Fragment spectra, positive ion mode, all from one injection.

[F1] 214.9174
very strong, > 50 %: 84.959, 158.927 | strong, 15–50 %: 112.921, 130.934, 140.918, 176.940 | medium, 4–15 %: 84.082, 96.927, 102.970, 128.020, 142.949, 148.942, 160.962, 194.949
Reads as inorganic or metal-containing ion. Estimated probability 0.80. Elutes at 0.2 min.

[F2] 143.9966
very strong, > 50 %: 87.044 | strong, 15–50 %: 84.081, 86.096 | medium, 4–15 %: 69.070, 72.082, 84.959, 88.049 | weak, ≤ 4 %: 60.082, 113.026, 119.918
No formula scored well. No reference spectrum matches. Elutes at 0.2 min.

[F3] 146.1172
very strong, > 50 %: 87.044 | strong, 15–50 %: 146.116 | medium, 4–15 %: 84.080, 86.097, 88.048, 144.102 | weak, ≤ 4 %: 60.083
Tentatively Acetylcholine, CC(=O)OCC[N+](C)(C)C (C7H16NO2, [M]+). Estimated probability 0.57. Elutes at 0.2 min.
Ranked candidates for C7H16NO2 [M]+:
- Acetylcholine, CC(=O)OCC[N+](C)(C)C, p=57%
- Deoxycarnitine, C[N+](C)(C)CCCC(=O)O, p=9%
- other, p=34%
Annotated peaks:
- 84.080 = C5H10N+ loss of C2H6O2
- 86.097 = C5H12N+ loss of C2H4O2
- 87.044 = C4H7O2+ loss of C3H9N
- 146.116 = precursor

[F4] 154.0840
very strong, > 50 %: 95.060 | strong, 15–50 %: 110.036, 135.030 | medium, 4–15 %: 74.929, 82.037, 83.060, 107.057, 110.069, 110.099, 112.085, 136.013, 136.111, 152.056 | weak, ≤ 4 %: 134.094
Composition C6H13NNaO2+; not identified further. This ion alone may not settle the call. Much of the strong signal is not assigned to this ion. Elutes at 0.2 min.

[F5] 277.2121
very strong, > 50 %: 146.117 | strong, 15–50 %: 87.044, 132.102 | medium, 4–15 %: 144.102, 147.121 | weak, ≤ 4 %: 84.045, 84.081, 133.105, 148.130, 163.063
Candidate ion formulas, none certain: C13H29N2O4+, score 0.52. Assuming C13H29N2O4+: fragment formulas: 146.117 C7H16NO2+, 144.102 C7H14NO2+, 132.102 C6H14NO2+, 87.044 C4H7O2+. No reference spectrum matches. Elutes at 0.2 min.

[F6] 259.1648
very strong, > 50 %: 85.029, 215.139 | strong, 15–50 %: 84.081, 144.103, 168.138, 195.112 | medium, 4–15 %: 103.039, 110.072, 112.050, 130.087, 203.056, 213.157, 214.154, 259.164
C12H23N2O4+; most likely C12H22N2O4 as [M+H]+. No structure assigned. A better scan would help confirm this. Estimated probability 0.86. Elutes at 0.3 min.
Annotated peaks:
- 84.081 = C5H10N+ loss of C7H13NO4
- 85.029 = C4H5O2+ loss of C8H18N2O2
- 103.039 = C4H7O3+ loss of C8H16N2O
- 168.138 = C10H18NO+ loss of C2H5NO3
- 195.112 = C10H15N2O2+ loss of C2H8O2
- 215.139 = C10H19N2O3+ loss of C2H4O
- 259.164 = precursor

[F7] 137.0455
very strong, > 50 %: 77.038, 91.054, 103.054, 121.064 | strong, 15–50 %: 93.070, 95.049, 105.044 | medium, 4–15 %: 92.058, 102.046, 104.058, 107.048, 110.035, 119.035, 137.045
Composition C5H5N4O+; not identified further. Much of the strong signal is not assigned to this ion. Elutes at 0.3 min.

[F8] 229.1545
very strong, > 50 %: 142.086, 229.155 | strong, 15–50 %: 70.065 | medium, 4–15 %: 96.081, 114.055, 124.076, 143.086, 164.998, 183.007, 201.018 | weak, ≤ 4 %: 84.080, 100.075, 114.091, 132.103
Tentatively Tmap, CC(C(=O)N1CCCC1C(=O)[O-])[N+](C)(C)C (C11H21N2O3, [M]+). Estimated probability 0.66. Elutes at 0.4 min.
Ranked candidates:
- Tmap, CC(C(=O)N1CCCC1C(=O)[O-])[N+](C)(C)C as [M]+, p=66%
- C[N+](C)(C)CCC(=O)N1CCCC1C(=O)O as [M]+ (in silico), p=3%
- other, p=31%
Annotated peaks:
- 70.065 = C4H8N+ loss of C7H13NO3
- 96.081 = C6H10N+ loss of C5H11NO3
- 114.055 = C5H8NO2+ loss of C6H13NO
- 124.076 = C7H10NO+ loss of C4H11NO2
- 142.086 = C7H12NO2+ loss of C4H9NO
- 229.155 = precursor

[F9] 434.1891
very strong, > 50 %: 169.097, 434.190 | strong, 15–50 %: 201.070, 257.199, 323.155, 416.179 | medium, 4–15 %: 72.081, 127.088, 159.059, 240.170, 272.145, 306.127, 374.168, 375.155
C17H32N5O4S2+; most likely C17H31N5O4S2 as [M+H]+. No structure assigned. A better scan would help confirm this. Estimated probability 0.77. Elutes at 0.4 min.
Annotated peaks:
- 72.081 = C4H10N+
- 159.059 = C6H11N2OS+
- 169.097 = C8H13N2O2+
- 240.170 = C12H22N3O2+ loss of C5H10N2O2S2
- 306.127 = C15H20N3O2S+ loss of C2H12N2O2S
- 323.155 = C12H27N4O2S2+ loss of C5H5NO2
- 374.168 = C15H28N5O2S2+ loss of C2H4O2
- 416.179 = C17H30N5O3S2+ loss of H2O
- 434.190 = precursor

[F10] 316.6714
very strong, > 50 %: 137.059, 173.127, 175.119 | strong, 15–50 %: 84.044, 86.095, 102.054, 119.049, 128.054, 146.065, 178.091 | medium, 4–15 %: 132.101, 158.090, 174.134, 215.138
By mass alone: 102.054 C4H8NO2+, 84.044 C4H6NO+. Often a marker: 84.044 (glutamate or glutamine fragment); isomers are possible. No formula scored well. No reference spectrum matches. Elutes at 0.5 min.

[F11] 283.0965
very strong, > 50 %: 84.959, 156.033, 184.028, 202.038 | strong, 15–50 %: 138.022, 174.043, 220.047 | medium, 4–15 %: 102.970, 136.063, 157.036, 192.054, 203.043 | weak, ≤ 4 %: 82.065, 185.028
Likely calcium adduct ion: CaC11H19N2O4+. Estimated probability 0.78. Elutes at 0.5 min.

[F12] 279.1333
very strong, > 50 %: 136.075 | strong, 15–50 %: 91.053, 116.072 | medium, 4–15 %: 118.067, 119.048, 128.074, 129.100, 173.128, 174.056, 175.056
[M+H]+ of C14H18N2O4; a weak lead is tyrosyl-proline, NC(Cc1ccc(O)cc1)C(=O)N1CCCC1C(=O)O or something close to it. Likely class: Carboxylic acids and derivatives. A better scan would help confirm this. Estimated probability 0.61. Elutes at 0.7 min.
Ranked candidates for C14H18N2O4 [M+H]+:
- tyrosyl-proline, NC(Cc1ccc(O)cc1)C(=O)N1CCCC1C(=O)O, p=61%
- NC(Cc1ccccc1)C(=O)N1CC(O)CC1C(=O)O, p=4%
- other, p=35%
Annotated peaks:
- 91.053 = C7H7+ loss of C7H12N2O4
- 119.048 = C8H7O+ loss of C6H12N2O3
- 136.075 = C8H10NO+ loss of C6H9NO3

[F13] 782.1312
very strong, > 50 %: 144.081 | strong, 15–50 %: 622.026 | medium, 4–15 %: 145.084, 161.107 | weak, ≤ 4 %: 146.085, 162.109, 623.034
By mass alone: 161.107 C10H13N2+, 144.081 C10H10N+. No formula scored well. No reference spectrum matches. Elutes at 1.2 min.

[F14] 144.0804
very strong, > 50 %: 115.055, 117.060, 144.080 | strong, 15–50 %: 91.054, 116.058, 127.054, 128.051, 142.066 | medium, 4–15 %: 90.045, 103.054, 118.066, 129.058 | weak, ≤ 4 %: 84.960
Composition C10H10N+; not identified further. Elutes at 1.2 min.

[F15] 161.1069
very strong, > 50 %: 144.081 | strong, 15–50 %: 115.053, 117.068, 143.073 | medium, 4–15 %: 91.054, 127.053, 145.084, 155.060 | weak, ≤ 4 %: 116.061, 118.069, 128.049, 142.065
[M+H]+ of C10H12N2, probably Tryptamine, NCCc1c[nH]c2ccccc12. Likely class: Indoles and derivatives. Estimated probability 0.83. Elutes at 1.2 min.
Ranked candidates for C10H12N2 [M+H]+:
- Tryptamine, NCCc1c[nH]c2ccccc12, p=83%
- other, p=17%
Annotated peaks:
- 91.054 = C7H7+ loss of C3H6N2
- 115.053 = C9H7+ loss of CH6N2
- 143.073 = C10H9N+•
- 144.081 = C10H10N+ loss of NH3

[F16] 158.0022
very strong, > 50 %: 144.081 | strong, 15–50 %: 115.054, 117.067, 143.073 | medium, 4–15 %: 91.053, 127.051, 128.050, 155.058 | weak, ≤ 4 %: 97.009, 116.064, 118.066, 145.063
No formula scored well. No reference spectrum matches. Elutes at 1.2 min.

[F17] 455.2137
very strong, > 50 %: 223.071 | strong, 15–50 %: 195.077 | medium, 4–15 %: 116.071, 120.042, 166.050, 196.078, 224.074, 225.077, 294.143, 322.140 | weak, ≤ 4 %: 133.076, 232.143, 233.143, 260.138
By mass alone: 116.071 C5H10NO2+. Candidate ion formulas, none certain: C20H31N4O8+, score 0.17. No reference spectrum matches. Elutes at 2.0 min.

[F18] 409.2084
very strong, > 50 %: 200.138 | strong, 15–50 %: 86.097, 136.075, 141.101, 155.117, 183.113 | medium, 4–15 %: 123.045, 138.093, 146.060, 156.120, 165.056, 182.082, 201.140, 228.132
[M+H]+ of C19H28N4O6; a weak lead is Asn-Leu-Tyr, CC(C)CC(NC(=O)C(N)CC(N)=O)C(=O)NC(Cc1ccc(O)cc1)C(=O)O or something close to it. Likely class: Polypeptides. Estimated probability 0.52. Elutes at 2.5 min.
Ranked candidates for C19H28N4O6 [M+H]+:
- Asn-Leu-Tyr, CC(C)CC(NC(=O)C(N)CC(N)=O)C(=O)NC(Cc1ccc(O)cc1)C(=O)O, p=42%
- Asn-Ile-Tyr, CCC(C)C(NC(=O)C(N)CC(N)=O)C(=O)NC(Cc1ccc(O)cc1)C(=O)O, p=10%
- other, p=48%
Annotated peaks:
- 86.097 = C5H12N+
- 123.045 = C7H7O2+
- 136.075 = C8H10NO+
- 141.101 = C7H13N2O+
- 146.060 = C9H8NO+
- 155.117 = C8H15N2O+
- 182.082 = C9H12NO3+
- 183.113 = C9H15N2O2+
- 200.138 = C9H18N3O2+

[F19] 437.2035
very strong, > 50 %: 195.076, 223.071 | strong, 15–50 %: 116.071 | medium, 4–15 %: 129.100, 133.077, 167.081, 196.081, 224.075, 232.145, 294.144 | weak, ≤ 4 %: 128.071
Ion formula probably C20H29N4O7+. Estimated probability 0.58. Elutes at 2.5 min.
Annotated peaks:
- 116.071 = C5H10NO2+
- 167.081 = C8H11N2O2+
- 195.076 = C9H11N2O3+
- 223.071 = C10H11N2O4+
- 294.144 = C14H20N3O4+ loss of C6H9NO3

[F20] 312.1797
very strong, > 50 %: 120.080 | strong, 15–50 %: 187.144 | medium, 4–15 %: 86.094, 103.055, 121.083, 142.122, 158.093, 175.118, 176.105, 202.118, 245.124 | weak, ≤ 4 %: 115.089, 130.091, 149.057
By mass alone: 120.080 C8H10N+, 103.055 C8H7+. Often a marker: 120.080 (phenylalanine immonium); isomers are possible. Candidate ion formulas, none certain: C16H26NO5+, score 0.38. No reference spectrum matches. Elutes at 2.6 min.

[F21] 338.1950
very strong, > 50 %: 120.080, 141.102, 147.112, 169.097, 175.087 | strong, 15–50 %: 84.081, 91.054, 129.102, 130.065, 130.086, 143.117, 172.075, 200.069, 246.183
By mass alone: 147.112 C6H15N2O2+, 141.102 C7H13N2O+, 130.065 C9H8N+, 129.102 C6H13N2O+, 120.080 C8H10N+, 91.054 C7H7+, 84.081 C5H10N+. Often a marker: 130.065 (indole methylene), 120.080 (phenylalanine immonium), 91.054 (benzyl or tropylium); isomers are possible. No formula scored well. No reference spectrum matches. Elutes at 2.7 min.

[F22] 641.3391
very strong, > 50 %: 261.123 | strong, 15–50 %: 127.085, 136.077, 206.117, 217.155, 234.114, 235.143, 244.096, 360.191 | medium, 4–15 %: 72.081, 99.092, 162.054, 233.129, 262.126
By mass alone: 99.092 C5H11N2+, 72.081 C4H10N+. No formula scored well. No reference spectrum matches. Elutes at 2.8 min.

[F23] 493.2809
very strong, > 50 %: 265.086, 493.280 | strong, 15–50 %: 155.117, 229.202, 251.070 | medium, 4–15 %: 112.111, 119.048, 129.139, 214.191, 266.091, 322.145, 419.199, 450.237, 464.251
[M+H]+ of C28H36N4O4; a weak lead is O=C1C2c3cc(ccc3OC2c2ccc(O)cc2)C2CC(O)=NCCCN1CCCCNCCCN2 or something close to it. Estimated probability 0.51. Elutes at 3.0 min.
Ranked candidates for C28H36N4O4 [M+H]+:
- O=C1C2c3cc(ccc3OC2c2ccc(O)cc2)C2CC(O)=NCCCN1CCCCNCCCN2, p=35%
- O=C1CC2NCCCNCCCCN(CCCN1)C(=O)C=Cc1ccc(O)c(c1)Oc1ccc2cc1, p=12%
- O=C1CC2NCCCNCCCCN(CCCN1)C(=O)C1c3c(cccc32)OC1c1ccc(O)cc1, p=11%
- O=C1CC2NCCCCNCCCN(CCCN1)C(=O)C1c3cc2ccc3OC1c1ccc(O)cc1, p=6%
- other, p=36%
Annotated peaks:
- 112.111 = C7H14N+
- 129.139 = C7H17N2+
- 155.117 = C8H15N2O+
- 214.191 = C11H24N3O+
- 229.202 = C11H25N4O+
- 251.070 = C16H11O3+
- 265.086 = C17H13O3+
- 450.237 = C26H32N3O4+ loss of C2H5N
- 493.280 = precursor

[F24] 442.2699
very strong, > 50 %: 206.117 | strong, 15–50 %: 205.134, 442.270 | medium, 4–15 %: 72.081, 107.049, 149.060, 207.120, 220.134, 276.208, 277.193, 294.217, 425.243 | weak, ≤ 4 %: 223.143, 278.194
C25H36N3O4+; most likely C25H35N3O4 as [M+H]+. No structure assigned. Likely class: Phenols. Estimated probability 0.88. Elutes at 3.1 min.
Ranked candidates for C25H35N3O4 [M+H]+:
- NCCCCN(CCCNC(=O)CCc1ccc(O)cc1)C(=O)CCc1ccc(O)cc1 (in silico), p=11%
- O=C(CCc1ccc(O)cc1)NCCCCNCCCNC(=O)CCc1ccc(O)cc1 (in silico), p=5%
- other, p=84%
Annotated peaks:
- 72.081 = C4H10N+
- 107.049 = C7H7O+
- 149.060 = C9H9O2+
- 205.134 = C12H17N2O+
- 206.117 = C12H16NO2+
- 294.217 = C16H28N3O2+ loss of C9H8O2
- 425.243 = C25H33N2O4+ loss of NH3
- 442.270 = precursor

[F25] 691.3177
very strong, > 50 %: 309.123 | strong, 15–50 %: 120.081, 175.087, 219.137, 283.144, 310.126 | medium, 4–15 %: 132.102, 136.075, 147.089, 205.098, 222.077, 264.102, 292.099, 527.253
Ion formula probably C33H47N4O12+. Estimated probability 0.71. Elutes at 3.1 min.
Annotated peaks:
- 120.081 = C8H10N+
- 132.102 = C6H14NO2+
- 136.075 = C8H10NO+
- 175.087 = C10H11N2O+
- 219.137 = C14H19O2+
- 222.077 = C11H12NO4+
- 264.102 = C17H14NO2+
- 283.144 = C17H19N2O2+
- 292.099 = C6H18N3O10+
- 309.123 = C18H17N2O3+

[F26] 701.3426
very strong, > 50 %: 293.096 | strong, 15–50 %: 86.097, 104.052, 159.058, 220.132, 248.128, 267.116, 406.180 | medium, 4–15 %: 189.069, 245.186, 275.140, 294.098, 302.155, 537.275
By mass alone: 86.097 C5H12N+. Often a marker: 86.097 (leucine or isoleucine immonium); isomers are possible. No formula scored well. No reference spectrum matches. Elutes at 3.4 min.

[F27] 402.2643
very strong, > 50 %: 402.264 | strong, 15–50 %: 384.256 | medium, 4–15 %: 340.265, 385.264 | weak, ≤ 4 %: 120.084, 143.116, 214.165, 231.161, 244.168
Ion formula probably C24H36NO4+. A better scan would help confirm this. Elutes at 3.4 min.

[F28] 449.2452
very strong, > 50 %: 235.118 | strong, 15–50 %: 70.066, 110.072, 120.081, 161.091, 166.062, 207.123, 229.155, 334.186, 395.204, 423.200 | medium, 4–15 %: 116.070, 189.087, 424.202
Likely magnesium adduct ion: MgC17H37N4O8+. Estimated probability 0.81. Elutes at 3.5 min.

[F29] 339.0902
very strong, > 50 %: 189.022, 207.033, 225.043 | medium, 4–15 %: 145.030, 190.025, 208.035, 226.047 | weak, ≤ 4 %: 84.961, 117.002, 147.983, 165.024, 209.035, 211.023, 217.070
Reads as siloxane background ion. Estimated probability 0.95. Elutes at 3.9 min.

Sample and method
Species: Acinonyx jubatus
Instrument: maXis
Treatment: pre-transition diet
Material: feces
Health: healthy
Title: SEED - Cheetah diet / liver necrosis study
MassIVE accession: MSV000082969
